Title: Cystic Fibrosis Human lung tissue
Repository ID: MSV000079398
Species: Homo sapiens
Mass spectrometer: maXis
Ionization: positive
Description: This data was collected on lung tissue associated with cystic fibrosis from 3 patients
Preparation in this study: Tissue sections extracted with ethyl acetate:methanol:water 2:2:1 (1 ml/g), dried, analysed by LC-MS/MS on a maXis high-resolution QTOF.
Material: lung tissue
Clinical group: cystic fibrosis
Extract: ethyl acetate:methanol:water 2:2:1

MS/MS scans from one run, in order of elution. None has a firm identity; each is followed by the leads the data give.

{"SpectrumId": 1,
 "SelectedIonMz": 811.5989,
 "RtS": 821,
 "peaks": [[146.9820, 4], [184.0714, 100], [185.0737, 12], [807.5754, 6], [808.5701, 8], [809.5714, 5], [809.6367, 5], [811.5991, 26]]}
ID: A weak lead: PC 38:4, C46H84NO8P, [M+H]+. The selected precursor is its M+1 isotope peak. (p = 0.55)

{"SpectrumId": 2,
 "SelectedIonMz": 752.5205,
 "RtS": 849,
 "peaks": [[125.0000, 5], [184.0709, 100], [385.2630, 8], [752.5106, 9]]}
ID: Ion C42H75NO8P+, likely [M+H]+ of C42H74NO8P; structure open. Likely class: Glycerophospholipids. (p = 0.90)

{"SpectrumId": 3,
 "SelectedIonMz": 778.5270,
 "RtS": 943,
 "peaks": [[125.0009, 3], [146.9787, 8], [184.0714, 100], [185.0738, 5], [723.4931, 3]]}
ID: Ion C44H77NO8P+, likely [M+H]+ of C44H76NO8P; structure open. Likely class: Glycerophospholipids. A better scan would help confirm this. (p = 0.85)

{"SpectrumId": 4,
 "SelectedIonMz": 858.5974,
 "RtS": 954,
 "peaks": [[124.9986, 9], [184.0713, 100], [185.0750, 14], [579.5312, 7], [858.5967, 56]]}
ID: Best ion formula, uncertain: C50H85NO8P+. Likely class: Glycerophospholipids. (p = 0.70)

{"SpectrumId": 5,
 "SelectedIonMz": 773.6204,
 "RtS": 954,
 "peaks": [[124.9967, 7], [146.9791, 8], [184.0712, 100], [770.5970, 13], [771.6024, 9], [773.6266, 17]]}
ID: Likely the lipid PC O-36:2 (C44H86NO7P, [M+H]+). The selected precursor is its M+1 isotope peak. (p = 0.85)

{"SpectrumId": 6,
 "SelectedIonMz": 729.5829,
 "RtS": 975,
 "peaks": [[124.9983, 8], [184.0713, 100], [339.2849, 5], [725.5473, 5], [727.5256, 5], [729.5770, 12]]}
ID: Likely the lipid SM 36:2;O2 (C41H81N2O6P, [M+H]+). A better scan would help confirm this. (p = 0.82)

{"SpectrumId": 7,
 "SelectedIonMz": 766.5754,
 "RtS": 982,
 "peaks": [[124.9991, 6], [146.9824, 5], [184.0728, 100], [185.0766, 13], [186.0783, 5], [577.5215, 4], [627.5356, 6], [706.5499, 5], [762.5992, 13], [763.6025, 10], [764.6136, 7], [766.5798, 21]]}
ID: Composition C44H81NO7P+; not identified further. Likely class: Glycerophospholipids. A better scan would help confirm this. (p = 0.97)

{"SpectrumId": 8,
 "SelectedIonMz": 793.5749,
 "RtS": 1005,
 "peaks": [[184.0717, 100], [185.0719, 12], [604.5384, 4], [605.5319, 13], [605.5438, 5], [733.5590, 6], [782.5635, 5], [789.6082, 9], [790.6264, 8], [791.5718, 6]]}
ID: Best ion formula, uncertain: C42H83NO10P+. The selected precursor is its M+1 isotope peak. (p = 0.52)

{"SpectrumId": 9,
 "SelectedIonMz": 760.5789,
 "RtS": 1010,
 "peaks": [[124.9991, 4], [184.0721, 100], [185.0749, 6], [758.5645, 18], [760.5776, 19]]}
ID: A weak lead: PC 34:1, C42H82NO8P, [M+H]+. A better scan would help confirm this. (p = 0.59)

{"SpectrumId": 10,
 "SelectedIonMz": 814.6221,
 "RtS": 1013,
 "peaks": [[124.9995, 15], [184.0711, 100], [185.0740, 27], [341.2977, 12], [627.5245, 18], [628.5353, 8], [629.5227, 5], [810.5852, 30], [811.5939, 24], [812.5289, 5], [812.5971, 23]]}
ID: Best ion formula, uncertain: C46H89NO8P+. A better scan would help confirm this. (p = 0.61)

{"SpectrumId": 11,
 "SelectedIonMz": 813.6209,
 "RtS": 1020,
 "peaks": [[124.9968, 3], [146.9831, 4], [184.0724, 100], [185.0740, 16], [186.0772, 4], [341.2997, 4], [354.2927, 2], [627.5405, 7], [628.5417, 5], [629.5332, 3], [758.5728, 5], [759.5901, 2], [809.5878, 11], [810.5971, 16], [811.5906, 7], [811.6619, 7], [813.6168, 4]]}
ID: Likely the lipid PC 38:3 (C46H86NO8P, [M+H]+). The selected precursor is its M+1 isotope peak. (p = 0.72)
